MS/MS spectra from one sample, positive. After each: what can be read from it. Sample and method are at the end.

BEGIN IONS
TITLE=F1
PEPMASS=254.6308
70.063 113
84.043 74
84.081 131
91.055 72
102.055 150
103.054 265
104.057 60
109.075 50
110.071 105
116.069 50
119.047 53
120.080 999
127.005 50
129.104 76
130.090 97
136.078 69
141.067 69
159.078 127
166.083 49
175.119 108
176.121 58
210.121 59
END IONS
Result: No annotation. It comes off at 3.1 min.

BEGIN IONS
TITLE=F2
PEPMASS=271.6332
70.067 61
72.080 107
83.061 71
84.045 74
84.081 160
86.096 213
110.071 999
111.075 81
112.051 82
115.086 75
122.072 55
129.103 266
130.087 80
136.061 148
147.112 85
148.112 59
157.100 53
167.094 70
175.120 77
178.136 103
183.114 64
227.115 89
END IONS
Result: No annotation. It comes off at 3.1 min.

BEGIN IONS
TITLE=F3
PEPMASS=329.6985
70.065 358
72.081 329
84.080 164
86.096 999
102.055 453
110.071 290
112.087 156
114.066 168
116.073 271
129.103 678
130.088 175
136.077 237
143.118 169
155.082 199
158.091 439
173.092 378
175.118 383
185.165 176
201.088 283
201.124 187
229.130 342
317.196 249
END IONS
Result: Small ions: 102.055 C4H8NO2+, 86.096 C5H12N+, 84.080 C5H10N+, 72.081 C4H10N+, 70.065 C4H8N+. Possible markers: 86.096 (leucine or isoleucine immonium), 84.080 (lysine or pipecolate immonium), 70.065 (proline immonium). It comes off at 3.3 min.

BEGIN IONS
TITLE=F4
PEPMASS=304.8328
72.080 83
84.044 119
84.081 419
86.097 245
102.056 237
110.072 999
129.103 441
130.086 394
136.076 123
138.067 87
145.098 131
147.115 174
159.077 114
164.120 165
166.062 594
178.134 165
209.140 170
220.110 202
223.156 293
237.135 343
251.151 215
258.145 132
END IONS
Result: Small ions: 102.056 C4H8NO2+, 86.097 C5H12N+, 84.081 C5H10N+, 72.080 C4H10N+. Possible markers: 86.097 (leucine or isoleucine immonium), 84.081 (lysine or pipecolate immonium). It comes off at 3.3 min.

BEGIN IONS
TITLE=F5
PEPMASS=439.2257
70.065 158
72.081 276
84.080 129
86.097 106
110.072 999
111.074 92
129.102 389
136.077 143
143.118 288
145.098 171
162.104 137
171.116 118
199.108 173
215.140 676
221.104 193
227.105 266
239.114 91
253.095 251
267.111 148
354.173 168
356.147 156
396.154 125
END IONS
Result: Small ions: 86.097 C5H12N+, 84.080 C5H10N+, 72.081 C4H10N+, 70.065 C4H8N+. Possible markers: 70.065 (proline immonium). It comes off at 3.4 min.

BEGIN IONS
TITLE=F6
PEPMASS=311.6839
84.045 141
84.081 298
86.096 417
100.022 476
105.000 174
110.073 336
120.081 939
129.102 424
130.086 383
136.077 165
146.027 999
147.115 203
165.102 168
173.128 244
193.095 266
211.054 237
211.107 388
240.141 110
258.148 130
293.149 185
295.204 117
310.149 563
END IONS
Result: Small ions: 86.096 C5H12N+, 84.081 C5H10N+, 84.045 C4H6NO+. Possible markers: 86.096 (leucine or isoleucine immonium), 84.081 (lysine or pipecolate immonium). It comes off at 3.6 min.

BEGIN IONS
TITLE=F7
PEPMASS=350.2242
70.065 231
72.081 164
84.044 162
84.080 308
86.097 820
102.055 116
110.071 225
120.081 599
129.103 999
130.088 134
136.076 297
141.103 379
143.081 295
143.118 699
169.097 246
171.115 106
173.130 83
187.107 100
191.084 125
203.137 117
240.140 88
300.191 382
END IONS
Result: Small ions: 130.088 C6H12NO2+, 129.103 C6H13N2O+, 120.081 C8H10N+, 102.055 C4H8NO2+, 86.097 C5H12N+, 84.080 C5H10N+, 72.081 C4H10N+, 70.065 C4H8N+. Possible markers: 120.081 (phenylalanine immonium), 86.097 (leucine or isoleucine immonium), 84.080 (lysine or pipecolate immonium). Tentative formulas, best first: C22H28N3O+ 0.10. It comes off at 3.7 min.

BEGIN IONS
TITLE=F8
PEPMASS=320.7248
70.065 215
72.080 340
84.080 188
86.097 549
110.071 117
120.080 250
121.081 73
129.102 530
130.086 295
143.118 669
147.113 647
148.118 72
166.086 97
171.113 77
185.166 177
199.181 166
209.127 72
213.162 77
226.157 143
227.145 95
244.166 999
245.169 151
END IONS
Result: Small ions: 86.097 C5H12N+, 84.080 C5H10N+, 72.080 C4H10N+, 70.065 C4H8N+. Possible markers: 86.097 (leucine or isoleucine immonium), 84.080 (lysine or pipecolate immonium), 70.065 (proline immonium). It comes off at 3.8 min.

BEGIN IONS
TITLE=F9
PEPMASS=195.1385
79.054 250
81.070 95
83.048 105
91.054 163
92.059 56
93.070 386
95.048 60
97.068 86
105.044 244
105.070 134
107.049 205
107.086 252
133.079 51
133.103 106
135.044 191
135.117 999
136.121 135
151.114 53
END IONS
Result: The ion is C12H19O2+. This scan alone may not settle the call. It comes off at 3.9 min.
Assigned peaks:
- m/z 135.117 C10H15+ (C2H4O2 lost)
- m/z 107.086 C8H11+ (C4H8O2 lost)
- m/z 107.049 C7H7O+ (C5H12O lost)
- m/z 105.070 C8H9+ (C4H10O2 lost)
- m/z 95.048 C6H7O+ (C6H12O lost)
- m/z 93.070 C7H9+ (C5H10O2 lost)
- m/z 91.054 C7H7+ (C5H12O2 lost)
- m/z 83.048 C5H7O+ (C7H12O lost)
- m/z 81.070 C6H9+ (C6H10O2 lost)
- m/z 79.054 C6H7+ (C6H12O2 lost)

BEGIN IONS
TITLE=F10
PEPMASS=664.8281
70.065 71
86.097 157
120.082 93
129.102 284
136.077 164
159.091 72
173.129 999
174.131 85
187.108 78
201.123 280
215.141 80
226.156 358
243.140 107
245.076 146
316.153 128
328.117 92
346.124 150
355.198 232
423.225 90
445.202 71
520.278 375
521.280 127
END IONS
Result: Small ions: 136.077 C8H10NO+, 120.082 C8H10N+, 86.097 C5H12N+, 70.065 C4H8N+. Possible markers: 136.077 (tyrosine immonium), 86.097 (leucine or isoleucine immonium). It comes off at 4.1 min.

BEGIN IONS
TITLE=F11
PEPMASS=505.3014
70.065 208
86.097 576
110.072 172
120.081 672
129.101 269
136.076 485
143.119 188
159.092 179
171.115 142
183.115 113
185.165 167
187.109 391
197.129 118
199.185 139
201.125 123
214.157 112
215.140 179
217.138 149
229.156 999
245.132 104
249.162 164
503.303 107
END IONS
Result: Likely formula C26H40N4O6 ([M+H]+, ion C26H41N4O6+). It comes off at 4.2 min.
Assigned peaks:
- m/z 249.162 C19H21+
- m/z 245.132 C19H17+
- m/z 229.156 C11H21N2O3+
- m/z 215.140 C10H19N2O3+
- m/z 197.129 C10H17N2O2+
- m/z 187.109 C8H15N2O3+
- m/z 185.165 C10H21N2O+
- m/z 159.092 C10H11N2+
- m/z 143.119 C7H15N2O+
- m/z 136.076 C8H10NO+
- m/z 129.101 C6H13N2O+
- m/z 120.081 C8H10N+
- m/z 110.072 C5H8N3+
- m/z 86.097 C5H12N+
- m/z 70.065 C4H8N+

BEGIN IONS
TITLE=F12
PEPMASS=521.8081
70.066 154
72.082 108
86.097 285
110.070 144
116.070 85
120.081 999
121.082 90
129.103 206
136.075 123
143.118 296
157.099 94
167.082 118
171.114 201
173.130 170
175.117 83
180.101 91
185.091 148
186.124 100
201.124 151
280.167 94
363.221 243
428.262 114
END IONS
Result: Small ions: 129.103 C6H13N2O+, 120.081 C8H10N+, 116.070 C5H10NO2+, 86.097 C5H12N+, 70.066 C4H8N+. Possible markers: 120.081 (phenylalanine immonium), 86.097 (leucine or isoleucine immonium), 70.066 (proline immonium). It comes off at 4.3 min.

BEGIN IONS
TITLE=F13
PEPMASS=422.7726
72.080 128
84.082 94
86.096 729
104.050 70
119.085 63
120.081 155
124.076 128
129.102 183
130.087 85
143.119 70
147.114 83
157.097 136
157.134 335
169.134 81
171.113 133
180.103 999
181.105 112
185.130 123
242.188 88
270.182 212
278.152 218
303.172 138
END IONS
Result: Small ions: 120.081 C8H10N+, 104.050 C7H6N+, 86.096 C5H12N+, 84.082 C5H10N+, 72.080 C4H10N+. Possible markers: 120.081 (phenylalanine immonium), 86.096 (leucine or isoleucine immonium). It comes off at 4.3 min.

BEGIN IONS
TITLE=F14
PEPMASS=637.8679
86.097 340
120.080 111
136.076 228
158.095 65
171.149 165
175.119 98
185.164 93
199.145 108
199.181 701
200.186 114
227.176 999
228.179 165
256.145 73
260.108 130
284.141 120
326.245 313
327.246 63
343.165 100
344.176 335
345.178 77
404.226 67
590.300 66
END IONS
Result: Small ions: 86.097 C5H12N+. Possible markers: 86.097 (leucine or isoleucine immonium). It comes off at 4.5 min.

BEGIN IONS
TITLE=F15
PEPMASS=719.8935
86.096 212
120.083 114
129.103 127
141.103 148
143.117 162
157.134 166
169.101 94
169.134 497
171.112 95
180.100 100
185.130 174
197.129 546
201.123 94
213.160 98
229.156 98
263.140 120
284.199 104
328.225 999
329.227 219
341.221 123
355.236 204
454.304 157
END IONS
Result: Small ions: 169.101 C13H13+, 86.096 C5H12N+. Possible markers: 86.096 (leucine or isoleucine immonium). It comes off at 4.8 min.

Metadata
Sample origin: Rattus norvegicus
Mass spectrometer: impact
Method: C18 reversed-phase UHPLC, positive mode, Bruker maXis Impact
Material: cecal content
Keywords: GNPS, Metabolomics
